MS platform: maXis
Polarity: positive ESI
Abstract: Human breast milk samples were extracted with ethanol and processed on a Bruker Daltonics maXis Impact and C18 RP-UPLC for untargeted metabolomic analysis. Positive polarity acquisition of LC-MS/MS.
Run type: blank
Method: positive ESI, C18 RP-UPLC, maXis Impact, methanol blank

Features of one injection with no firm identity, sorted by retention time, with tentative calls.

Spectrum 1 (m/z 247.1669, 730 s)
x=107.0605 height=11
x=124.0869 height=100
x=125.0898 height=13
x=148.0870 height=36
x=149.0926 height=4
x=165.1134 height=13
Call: Composition C12H19N6+; not identified further. A better scan would help confirm this.
Fragment ions: m/z 107.0605 C6H7N2+ | m/z 124.0869 C6H10N3+ | m/z 148.0870 C8H10N3+ (loss of C4H9N3) | m/z 165.1134 C8H13N4+ (loss of C4H6N2)

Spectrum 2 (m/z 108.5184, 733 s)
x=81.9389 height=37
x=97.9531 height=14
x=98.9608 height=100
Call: Reads as inorganic or metal-containing ion. A better scan would help confirm this.

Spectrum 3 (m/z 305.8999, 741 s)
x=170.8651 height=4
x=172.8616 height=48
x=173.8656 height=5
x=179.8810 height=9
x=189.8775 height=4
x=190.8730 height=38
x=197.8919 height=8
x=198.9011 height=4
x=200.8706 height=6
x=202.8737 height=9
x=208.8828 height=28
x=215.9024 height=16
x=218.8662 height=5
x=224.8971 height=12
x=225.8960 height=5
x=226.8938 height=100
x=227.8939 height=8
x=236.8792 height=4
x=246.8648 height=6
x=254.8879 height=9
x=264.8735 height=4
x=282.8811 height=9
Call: Reads as inorganic or metal-containing ion.

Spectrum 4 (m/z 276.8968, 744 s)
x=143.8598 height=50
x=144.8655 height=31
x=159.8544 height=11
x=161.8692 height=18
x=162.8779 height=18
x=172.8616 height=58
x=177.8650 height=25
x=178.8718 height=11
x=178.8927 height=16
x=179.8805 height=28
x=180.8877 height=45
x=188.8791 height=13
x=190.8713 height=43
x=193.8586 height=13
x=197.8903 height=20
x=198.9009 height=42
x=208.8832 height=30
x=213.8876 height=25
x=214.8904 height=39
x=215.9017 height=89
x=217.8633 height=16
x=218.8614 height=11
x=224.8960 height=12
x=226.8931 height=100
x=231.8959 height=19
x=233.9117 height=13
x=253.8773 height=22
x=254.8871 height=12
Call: Reads as inorganic or metal-containing ion.

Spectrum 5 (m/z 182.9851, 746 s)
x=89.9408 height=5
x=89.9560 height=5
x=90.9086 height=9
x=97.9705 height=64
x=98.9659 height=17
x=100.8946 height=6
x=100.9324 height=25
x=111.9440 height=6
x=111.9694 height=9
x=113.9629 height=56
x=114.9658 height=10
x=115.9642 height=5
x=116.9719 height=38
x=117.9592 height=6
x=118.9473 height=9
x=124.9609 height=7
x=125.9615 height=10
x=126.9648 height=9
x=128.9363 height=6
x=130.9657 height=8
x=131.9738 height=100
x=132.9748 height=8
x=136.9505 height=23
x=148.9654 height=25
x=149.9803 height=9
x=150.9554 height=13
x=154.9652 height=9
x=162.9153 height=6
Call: Reads as inorganic or metal-containing ion.
